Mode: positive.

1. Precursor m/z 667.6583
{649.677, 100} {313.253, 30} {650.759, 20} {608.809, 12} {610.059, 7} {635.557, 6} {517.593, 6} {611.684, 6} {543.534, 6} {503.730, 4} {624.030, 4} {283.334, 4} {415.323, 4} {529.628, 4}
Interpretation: Best ion formula, uncertain: C43H87O4+. A better scan would help confirm this. RT = 4163 s

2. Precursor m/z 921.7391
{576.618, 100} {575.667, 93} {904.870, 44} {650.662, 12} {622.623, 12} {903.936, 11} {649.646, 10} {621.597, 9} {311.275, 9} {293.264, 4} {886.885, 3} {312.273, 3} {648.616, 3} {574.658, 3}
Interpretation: Best ion formula, uncertain: C54H102N2O7P+. This ion alone may not settle the call. RT = 4164 s

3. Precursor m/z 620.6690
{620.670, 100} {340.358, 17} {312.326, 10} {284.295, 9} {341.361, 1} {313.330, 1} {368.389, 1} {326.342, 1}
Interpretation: Best ion formula, uncertain: C42H86NO+. (p = 0.67). RT = 4169 s.
Peak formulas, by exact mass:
620.670 precursor
368.389 C24H50NO+
340.358 C22H46NO+
312.326 C20H42NO+
284.295 C18H38NO+
Chance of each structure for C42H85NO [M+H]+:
N-icosyldocosanamide, CCCCCCCCCCCCCCCCCCCCCC(=O)NCCCCCCCCCCCCCCCCCCCC (0.30)
N-docosylicosanamide, CCCCCCCCCCCCCCCCCCCCCCNC(=O)CCCCCCCCCCCCCCCCCCC (0.12)
N-tetracosyloctadecanamide, CCCCCCCCCCCCCCCCCCCCCCCCNC(=O)CCCCCCCCCCCCCCCCC (0.06)
none of these (0.52)

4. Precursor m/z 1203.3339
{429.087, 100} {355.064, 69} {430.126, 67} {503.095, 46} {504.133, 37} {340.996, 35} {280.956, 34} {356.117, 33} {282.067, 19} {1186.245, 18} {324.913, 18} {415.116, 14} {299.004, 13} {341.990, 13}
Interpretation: Reads as siloxane background ion. A better scan would help confirm this. (p = 0.93). RT = 4175 s

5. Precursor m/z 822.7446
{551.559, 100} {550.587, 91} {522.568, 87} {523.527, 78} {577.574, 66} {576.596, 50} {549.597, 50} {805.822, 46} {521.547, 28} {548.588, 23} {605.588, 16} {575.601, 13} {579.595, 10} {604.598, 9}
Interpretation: Best ion formula, uncertain: C51H98NO6+. The selected precursor is its M+2 isotope peak. RT = 4178 s

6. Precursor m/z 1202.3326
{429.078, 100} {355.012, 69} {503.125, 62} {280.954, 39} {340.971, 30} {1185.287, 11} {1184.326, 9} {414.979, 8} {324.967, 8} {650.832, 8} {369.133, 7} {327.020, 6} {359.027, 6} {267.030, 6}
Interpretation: Reads as siloxane background ion. A better scan would help confirm this. (p = 0.93). RT = 4180 s

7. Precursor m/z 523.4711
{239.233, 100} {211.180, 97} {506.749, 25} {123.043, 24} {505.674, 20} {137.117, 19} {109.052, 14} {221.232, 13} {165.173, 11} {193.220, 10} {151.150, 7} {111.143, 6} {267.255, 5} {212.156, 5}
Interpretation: The ion is C33H63O4+. A better scan would help confirm this. RT = 4181 s

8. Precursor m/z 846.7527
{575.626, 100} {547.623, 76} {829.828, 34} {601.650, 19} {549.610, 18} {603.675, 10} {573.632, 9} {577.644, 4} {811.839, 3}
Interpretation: The ion is C53H100NO6+. A better scan would help confirm this. RT = 4184 s

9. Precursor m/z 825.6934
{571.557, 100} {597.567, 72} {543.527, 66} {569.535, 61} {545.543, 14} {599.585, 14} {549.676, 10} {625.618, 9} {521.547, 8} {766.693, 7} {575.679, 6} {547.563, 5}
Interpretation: The ion is C51H94NaO6+. A better scan would help confirm this. RT = 4184 s

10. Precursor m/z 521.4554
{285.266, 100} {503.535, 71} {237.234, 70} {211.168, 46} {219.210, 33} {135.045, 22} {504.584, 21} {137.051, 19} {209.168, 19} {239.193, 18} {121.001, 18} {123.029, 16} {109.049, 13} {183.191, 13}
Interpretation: The ion is C33H61O4+. A better scan would help confirm this. RT = 4188 s

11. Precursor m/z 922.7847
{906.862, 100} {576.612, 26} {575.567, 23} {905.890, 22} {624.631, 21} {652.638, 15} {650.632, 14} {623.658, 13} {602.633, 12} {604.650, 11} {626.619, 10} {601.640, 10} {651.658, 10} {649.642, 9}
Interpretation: Best ion formula, uncertain: C59H104NO6+. RT = 4189 s

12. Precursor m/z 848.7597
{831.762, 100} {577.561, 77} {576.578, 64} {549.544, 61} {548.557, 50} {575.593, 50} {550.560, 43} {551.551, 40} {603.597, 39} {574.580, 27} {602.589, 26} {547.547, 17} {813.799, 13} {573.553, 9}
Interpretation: Best ion formula, uncertain: C53H100NO6+. The selected precursor is its M+2 isotope peak. RT = 4191 s

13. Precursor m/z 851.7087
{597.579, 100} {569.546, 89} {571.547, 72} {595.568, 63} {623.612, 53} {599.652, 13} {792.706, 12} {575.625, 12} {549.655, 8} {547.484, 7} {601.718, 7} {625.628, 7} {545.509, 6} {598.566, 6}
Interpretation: The ion is C53H96NaO6+. A better scan would help confirm this. RT = 4194 s

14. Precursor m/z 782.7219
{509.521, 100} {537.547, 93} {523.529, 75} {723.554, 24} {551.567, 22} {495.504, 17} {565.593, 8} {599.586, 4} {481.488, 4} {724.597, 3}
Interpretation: Best ion formula, uncertain: C48H96NO6+. A better scan would help confirm this. RT = 4195 s

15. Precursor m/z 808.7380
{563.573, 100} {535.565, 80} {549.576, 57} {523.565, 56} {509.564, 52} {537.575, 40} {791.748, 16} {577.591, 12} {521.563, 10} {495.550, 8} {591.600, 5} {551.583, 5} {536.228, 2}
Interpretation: Best ion formula, uncertain: C50H98NO6+. RT = 4200 s

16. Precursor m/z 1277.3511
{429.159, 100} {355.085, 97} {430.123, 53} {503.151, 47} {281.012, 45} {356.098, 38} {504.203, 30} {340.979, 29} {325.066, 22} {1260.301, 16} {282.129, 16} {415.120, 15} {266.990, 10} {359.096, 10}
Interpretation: Reads as siloxane background ion. A better scan would help confirm this. (p = 0.93). RT = 4206 s

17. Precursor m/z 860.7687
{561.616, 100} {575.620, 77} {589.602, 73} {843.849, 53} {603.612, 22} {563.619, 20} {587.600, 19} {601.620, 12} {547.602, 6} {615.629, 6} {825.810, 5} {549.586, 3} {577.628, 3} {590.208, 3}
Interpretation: Best ion formula, uncertain: C54H102NO6+. RT = 4211 s

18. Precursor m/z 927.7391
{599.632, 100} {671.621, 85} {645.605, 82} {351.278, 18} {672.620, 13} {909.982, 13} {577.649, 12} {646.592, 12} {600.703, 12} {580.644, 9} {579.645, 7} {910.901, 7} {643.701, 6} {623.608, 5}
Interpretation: The ion is C59H100NaO6+. Class: Glycerolipids. A better scan would help confirm this. (p = 0.96). RT = 4212 s.
Peak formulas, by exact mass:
671.621 C41H83O6+
646.592 C42H78O4+•
645.605 C39H81O6+
623.608 C42H80NaO+
579.645 C40H83O+

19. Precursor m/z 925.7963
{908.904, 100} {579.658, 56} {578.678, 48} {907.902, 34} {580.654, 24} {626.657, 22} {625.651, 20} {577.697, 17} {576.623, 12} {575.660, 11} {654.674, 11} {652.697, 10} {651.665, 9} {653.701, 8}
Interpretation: Best ion formula, uncertain: C58H105N2O6+. This ion alone may not settle the call. RT = 4216 s

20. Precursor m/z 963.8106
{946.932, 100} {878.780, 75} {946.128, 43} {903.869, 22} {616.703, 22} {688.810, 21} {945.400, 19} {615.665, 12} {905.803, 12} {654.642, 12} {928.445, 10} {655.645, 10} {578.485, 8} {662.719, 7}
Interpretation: Best ion formula, uncertain: C61H107N2O6+. This ion alone may not settle the call. RT = 4217 s

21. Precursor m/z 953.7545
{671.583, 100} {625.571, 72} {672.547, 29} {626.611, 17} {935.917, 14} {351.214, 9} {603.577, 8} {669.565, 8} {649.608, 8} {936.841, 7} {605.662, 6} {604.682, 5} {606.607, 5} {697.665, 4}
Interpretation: The ion is C61H102NaO6+. A better scan would help confirm this. RT = 4218 s

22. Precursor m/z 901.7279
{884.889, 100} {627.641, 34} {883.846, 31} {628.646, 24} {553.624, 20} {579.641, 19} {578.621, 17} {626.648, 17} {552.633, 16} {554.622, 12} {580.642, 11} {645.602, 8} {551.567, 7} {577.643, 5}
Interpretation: Best ion formula, uncertain: C57H98NaO6+. This ion alone may not settle the call. RT = 4220 s

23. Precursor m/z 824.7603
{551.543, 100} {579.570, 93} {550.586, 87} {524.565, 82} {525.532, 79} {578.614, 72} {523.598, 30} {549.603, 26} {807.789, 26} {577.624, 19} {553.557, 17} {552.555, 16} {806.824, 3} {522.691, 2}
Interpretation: Best ion formula, uncertain: C51H100NO6+. The selected precursor is its M+2 isotope peak. RT = 4222 s

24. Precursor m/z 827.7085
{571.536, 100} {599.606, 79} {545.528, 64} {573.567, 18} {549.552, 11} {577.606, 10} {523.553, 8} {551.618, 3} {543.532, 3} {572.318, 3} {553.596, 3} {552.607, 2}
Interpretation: The ion is C51H96NaO6+. A better scan would help confirm this. RT = 4226 s

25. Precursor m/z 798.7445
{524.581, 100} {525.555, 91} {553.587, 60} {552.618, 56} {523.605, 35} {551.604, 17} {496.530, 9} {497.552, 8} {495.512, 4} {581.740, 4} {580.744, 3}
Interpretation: Best ion formula, uncertain: C49H98NO6+. The selected precursor is its M+2 isotope peak. RT = 4228 s

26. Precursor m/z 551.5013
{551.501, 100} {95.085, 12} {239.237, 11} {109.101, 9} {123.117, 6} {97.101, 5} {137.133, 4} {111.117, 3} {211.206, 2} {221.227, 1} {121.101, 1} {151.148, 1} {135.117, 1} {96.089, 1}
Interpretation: Best ion formula, uncertain: C35H67O4+. Class: Glycerolipids. A better scan would help confirm this. (p = 0.87). RT = 4228 s.
Peak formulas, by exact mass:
551.501 precursor
239.237 C16H31O+
221.227 C16H29+
211.206 C14H27O+
151.148 C11H19+
137.133 C10H17+
135.117 C10H15+
123.117 C9H15+
121.101 C9H13+
111.117 C8H15+
109.101 C8H13+
97.101 C7H13+
95.085 C7H11+

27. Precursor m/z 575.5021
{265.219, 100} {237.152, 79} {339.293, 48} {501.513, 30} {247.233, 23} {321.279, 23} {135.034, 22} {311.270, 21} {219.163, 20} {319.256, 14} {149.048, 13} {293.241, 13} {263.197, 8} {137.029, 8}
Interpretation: Best ion formula, uncertain: C37H67O4+. A better scan would help confirm this. RT = 4232 s

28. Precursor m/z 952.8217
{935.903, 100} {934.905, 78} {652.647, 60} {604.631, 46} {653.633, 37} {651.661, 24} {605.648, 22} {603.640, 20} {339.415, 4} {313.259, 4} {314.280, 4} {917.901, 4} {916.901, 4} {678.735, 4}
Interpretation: Best ion formula, uncertain: C61H108NO6+. The selected precursor is its M+2 isotope peak. RT = 4234 s

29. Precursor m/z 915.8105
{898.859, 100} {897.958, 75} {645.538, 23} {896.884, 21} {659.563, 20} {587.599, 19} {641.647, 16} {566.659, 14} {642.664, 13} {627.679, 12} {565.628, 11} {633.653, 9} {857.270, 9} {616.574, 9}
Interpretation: Best ion formula, uncertain: C57H107N2O6+. This ion alone may not settle the call. RT = 4237 s

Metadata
Organism or sample type: Homo sapiens
Instrument: LTQ Orbitrap Velos
Time: 0 hours
Treatment: MERS-CoV expressing RFP infection
Material: Calu-3 2B4 cells
Method: lipidomics, positive mode
Dataset: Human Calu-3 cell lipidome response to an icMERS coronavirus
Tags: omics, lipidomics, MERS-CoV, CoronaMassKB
